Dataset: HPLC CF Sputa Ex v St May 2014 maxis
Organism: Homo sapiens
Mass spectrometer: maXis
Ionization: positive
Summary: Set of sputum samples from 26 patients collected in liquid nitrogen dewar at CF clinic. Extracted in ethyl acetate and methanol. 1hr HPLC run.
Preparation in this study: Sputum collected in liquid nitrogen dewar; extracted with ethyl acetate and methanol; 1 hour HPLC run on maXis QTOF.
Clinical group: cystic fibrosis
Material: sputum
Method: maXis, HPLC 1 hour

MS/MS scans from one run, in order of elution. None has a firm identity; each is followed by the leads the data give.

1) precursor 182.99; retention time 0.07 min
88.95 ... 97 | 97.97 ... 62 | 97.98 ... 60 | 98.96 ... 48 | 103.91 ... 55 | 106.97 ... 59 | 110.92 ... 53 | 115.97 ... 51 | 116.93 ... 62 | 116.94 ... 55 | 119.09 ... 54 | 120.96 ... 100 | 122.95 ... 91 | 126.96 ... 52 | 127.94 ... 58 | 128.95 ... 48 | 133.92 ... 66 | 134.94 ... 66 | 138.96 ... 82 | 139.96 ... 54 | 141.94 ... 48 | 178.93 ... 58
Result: Reads as inorganic or metal-containing ion.

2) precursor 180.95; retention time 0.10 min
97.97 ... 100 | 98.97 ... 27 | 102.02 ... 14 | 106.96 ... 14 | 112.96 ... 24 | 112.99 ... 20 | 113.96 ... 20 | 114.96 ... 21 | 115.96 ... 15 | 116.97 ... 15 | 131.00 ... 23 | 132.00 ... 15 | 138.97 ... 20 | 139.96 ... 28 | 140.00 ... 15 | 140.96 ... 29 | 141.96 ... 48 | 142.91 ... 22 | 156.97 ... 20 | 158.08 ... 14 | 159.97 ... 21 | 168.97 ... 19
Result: Reads as inorganic or metal-containing ion.

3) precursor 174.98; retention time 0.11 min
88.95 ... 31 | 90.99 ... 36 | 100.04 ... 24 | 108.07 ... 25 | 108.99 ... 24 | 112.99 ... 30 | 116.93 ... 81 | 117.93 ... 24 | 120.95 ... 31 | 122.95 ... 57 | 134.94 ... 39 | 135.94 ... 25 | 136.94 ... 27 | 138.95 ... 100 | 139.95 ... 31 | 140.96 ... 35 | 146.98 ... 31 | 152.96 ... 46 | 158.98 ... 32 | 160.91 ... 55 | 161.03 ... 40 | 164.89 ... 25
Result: Reads as inorganic or metal-containing ion.

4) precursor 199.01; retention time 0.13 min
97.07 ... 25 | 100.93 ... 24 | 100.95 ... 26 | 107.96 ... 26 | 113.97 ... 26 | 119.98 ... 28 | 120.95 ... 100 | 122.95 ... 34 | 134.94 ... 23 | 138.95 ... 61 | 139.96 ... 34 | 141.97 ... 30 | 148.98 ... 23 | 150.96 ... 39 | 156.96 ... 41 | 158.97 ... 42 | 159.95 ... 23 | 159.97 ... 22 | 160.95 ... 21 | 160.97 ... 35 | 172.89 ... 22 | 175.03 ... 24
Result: Reads as inorganic or metal-containing ion.

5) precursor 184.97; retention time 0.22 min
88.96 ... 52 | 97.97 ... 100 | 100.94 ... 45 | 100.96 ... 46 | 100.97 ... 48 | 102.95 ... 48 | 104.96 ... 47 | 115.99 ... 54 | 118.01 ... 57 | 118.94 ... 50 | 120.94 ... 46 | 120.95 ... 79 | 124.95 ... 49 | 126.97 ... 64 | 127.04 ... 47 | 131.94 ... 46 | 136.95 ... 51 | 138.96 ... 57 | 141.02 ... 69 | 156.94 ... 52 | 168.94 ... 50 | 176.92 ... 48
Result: Reads as inorganic or metal-containing ion.

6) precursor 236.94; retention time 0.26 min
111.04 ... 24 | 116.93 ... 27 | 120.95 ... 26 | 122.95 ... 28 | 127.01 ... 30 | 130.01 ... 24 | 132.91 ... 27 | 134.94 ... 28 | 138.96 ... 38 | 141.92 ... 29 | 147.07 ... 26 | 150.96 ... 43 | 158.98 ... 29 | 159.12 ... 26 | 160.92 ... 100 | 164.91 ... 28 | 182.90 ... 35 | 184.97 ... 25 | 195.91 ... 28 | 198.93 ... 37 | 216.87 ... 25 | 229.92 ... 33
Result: Reads as inorganic or metal-containing ion.

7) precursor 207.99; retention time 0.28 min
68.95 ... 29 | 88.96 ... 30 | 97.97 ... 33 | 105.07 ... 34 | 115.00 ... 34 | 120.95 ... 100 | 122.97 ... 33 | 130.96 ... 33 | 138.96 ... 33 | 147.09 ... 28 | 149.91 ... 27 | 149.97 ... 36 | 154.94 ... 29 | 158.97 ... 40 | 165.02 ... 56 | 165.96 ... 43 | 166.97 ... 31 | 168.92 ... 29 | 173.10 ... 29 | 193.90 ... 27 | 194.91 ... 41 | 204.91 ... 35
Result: Reads as inorganic or metal-containing ion.

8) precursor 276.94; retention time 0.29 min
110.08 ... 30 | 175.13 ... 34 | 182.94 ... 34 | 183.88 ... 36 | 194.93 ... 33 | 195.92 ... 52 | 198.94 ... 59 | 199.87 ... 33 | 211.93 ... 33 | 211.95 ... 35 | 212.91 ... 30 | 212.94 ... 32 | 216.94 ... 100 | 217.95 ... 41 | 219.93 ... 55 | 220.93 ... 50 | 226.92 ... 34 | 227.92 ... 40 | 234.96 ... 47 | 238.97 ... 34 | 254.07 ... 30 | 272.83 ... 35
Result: Reads as inorganic or metal-containing ion.

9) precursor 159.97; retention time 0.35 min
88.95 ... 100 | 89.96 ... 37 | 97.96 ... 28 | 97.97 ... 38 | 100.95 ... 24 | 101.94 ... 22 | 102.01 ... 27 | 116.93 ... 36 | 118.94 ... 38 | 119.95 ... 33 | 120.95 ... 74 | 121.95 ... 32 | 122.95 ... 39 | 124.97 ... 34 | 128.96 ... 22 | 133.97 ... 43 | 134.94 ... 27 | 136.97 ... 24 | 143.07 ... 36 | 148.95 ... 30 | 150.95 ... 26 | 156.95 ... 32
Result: Reads as inorganic or metal-containing ion.

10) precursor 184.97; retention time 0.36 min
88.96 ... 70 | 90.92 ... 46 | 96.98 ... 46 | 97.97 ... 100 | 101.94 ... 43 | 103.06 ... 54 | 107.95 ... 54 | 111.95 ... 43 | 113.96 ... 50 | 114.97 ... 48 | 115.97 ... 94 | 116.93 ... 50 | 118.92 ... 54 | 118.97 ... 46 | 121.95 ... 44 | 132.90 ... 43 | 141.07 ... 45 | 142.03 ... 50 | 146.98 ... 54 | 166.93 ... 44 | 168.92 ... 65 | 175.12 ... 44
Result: Reads as inorganic or metal-containing ion.

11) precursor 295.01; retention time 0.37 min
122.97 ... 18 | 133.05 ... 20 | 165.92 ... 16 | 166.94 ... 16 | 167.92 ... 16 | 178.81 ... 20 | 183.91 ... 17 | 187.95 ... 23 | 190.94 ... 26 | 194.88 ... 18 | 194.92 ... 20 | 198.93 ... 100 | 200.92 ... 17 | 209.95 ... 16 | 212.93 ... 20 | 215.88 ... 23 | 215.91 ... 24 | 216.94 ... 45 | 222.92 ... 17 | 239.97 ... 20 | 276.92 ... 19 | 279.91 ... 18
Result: Reads as inorganic or metal-containing ion.

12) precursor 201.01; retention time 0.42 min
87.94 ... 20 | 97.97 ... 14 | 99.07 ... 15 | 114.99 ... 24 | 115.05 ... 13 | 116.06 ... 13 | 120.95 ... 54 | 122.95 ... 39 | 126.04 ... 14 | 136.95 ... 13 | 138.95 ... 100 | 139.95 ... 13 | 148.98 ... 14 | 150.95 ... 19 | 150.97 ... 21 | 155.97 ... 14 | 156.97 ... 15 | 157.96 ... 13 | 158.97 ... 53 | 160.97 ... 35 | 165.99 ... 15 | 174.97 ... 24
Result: Reads as inorganic or metal-containing ion.

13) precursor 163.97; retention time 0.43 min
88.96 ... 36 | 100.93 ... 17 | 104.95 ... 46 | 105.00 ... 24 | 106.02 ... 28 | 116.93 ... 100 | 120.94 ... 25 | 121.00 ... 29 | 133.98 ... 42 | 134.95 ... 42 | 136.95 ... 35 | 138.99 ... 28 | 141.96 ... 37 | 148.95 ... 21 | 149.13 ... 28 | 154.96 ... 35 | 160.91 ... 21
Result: Reads as inorganic or metal-containing ion.

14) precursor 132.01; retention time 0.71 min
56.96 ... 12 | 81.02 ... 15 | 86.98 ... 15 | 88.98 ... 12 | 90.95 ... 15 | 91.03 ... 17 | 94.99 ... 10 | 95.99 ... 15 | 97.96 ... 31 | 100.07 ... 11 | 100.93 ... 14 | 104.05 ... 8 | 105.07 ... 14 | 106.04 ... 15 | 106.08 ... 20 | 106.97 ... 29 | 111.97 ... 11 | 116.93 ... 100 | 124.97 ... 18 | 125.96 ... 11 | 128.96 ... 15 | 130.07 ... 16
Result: Reads as inorganic or metal-containing ion.

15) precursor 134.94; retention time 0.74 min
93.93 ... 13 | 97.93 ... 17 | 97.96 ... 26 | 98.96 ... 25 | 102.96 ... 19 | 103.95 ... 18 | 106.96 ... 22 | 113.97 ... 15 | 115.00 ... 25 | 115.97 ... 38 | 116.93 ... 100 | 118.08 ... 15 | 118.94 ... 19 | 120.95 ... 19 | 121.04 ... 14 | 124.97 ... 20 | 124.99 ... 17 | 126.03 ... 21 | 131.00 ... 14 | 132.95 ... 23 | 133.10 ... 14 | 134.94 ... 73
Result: Reads as inorganic or metal-containing ion.
